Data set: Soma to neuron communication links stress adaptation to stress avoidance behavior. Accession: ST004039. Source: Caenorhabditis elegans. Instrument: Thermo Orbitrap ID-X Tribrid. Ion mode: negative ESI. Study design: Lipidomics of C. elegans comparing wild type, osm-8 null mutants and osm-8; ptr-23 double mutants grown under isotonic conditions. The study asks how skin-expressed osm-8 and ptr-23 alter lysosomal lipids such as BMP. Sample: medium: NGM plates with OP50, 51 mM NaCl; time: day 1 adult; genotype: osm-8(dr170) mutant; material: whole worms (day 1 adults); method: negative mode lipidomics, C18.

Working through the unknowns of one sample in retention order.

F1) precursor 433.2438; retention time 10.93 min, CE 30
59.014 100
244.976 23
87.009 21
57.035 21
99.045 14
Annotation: Tentative composition C21H37O9-. (p = 0.62) The spectrum may be mixed.
Fragment ions: 99.045: C5H7O2-; 87.009: C3H3O3-; 59.014: C2H3O2-; 57.035: C3H5O-

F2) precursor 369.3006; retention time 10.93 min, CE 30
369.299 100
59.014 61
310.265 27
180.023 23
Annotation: C22H41O4-; most likely C22H42O4 as [M-H]-. No structure assigned. (p = 0.79) The spectrum may be mixed.
Fragment ions: 369.299: C22H41O4- precursor; 59.014: C2H3O2-

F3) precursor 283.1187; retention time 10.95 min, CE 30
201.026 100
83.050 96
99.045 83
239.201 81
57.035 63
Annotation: Ion formula C14H19O6-; adduct and structure open. This scan alone may not settle the call. (p = 0.93) The spectrum may be mixed.
Fragment ions: 99.045: C5H7O2-; 83.050: C5H7O-; 57.035: C3H5O-

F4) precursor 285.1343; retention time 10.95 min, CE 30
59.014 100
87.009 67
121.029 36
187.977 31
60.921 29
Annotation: Tentative composition C14H21O6-. (p = 0.77) The spectrum may be mixed.
Fragment ions: 121.029: C7H5O2-; 87.009: C3H3O3-; 59.014: C2H3O2-

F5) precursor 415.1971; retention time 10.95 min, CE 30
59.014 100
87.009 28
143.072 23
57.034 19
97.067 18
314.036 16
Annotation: Tentative composition C20H31O9-. (p = 0.71) The spectrum may be mixed.
Fragment ions: 143.072: C7H11O3-; 97.067: C6H9O-; 87.009: C3H3O3-; 59.014: C2H3O2-; 57.034: C3H5O-

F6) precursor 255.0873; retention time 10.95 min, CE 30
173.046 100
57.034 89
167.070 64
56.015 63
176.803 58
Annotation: Tentative composition C12H15O6-. This scan alone may not settle the call. (p = 0.90) The spectrum may be mixed.
Possible structures for C12H16O6 [M-H]- (probability): 0.07 2-benzylperoxy-3,4,5-trihydroxypentanal, O=CC(OOCc1ccccc1)C(O)C(O)CO; 0.04 benzyl (2R,3R,4R)-2,3,4,5-tetrahydroxypentanoate, O=C(OCc1ccccc1)C(O)C(O)C(O)CO; 0.89 not listed
Fragment ions: 173.046: C7H9O5- (loss of C5H6O); 57.034: C3H5O-

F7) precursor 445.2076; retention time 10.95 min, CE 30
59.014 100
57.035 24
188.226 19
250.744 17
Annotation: Tentative composition C21H33O10-. This scan alone may not settle the call. (p = 0.77) The spectrum may be mixed.
Fragment ions: 59.014: C2H3O2-; 57.035: C3H5O-

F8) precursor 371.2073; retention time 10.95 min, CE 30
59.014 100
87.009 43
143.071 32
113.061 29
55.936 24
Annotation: Tentative composition C19H31O7-. (p = 0.64) The spectrum may be mixed.
Fragment ions: 143.071: C7H11O3-; 113.061: C6H9O2-; 87.009: C3H3O3-; 59.014: C2H3O2-

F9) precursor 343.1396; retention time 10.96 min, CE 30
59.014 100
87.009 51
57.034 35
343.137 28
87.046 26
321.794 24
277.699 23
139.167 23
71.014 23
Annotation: Tentative composition C16H23O8-. (p = 0.83) The spectrum may be mixed.
Fragment ions: 343.137: C16H23O8- precursor; 87.046: C4H7O2-; 87.009: C3H3O3-; 71.014: C3H3O2-; 59.014: C2H3O2-; 57.034: C3H5O-

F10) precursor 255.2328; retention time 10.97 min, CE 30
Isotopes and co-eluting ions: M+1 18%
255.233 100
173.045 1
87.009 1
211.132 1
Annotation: Tentative composition C16H31O2-. This scan alone may not settle the call.

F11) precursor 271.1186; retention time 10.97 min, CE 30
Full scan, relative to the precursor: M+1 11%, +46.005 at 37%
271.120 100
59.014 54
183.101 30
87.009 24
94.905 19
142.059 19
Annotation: Tentative composition C13H19O6-. This scan alone may not settle the call. (p = 0.84).
Fragment ions: 271.120: C13H19O6- precursor; 87.009: C3H3O3-; 59.014: C2H3O2-

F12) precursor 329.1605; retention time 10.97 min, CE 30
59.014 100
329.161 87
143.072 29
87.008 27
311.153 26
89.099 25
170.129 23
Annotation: Ion formula C16H25O7-; adduct and structure open. This scan alone may not settle the call. (p = 0.96) The spectrum may be mixed.
Fragment ions: 329.161: C16H25O7- precursor; 143.072: C7H11O3-; 87.008: C3H3O3-; 59.014: C2H3O2-

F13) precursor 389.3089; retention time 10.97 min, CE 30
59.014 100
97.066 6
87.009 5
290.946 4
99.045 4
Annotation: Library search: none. Candidate ion formulas, none certain: C22H45O3S- (score 0.59, explains 78%). If right, neutral C22H46O3S, [M-H]-. Under C22H45O3S-: fragments: 99.045 C5H7O2-, 97.066 C6H9O-, 87.009 C3H3O3-, 59.014 C2H3O2-. The spectrum may be mixed.

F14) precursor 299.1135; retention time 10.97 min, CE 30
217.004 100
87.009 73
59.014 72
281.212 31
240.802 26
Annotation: Tentative composition C14H19O7-. This scan alone may not settle the call. The spectrum may be mixed.

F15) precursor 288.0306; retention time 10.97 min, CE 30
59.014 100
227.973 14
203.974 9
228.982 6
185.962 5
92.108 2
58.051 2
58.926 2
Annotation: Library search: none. Candidate ion formulas, none certain: C11H12Cl2N3O2- (score 0.19, explains 59%). The spectrum may be mixed.

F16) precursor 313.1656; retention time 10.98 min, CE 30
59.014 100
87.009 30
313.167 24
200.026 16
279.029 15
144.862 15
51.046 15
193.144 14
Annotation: Tentative composition C16H25O6-. This scan alone may not settle the call. (p = 0.84) The spectrum may be mixed.
Fragment ions: 313.167: C16H25O6- precursor; 193.144: C9H21O4-; 87.009: C3H3O3-; 59.014: C2H3O2-
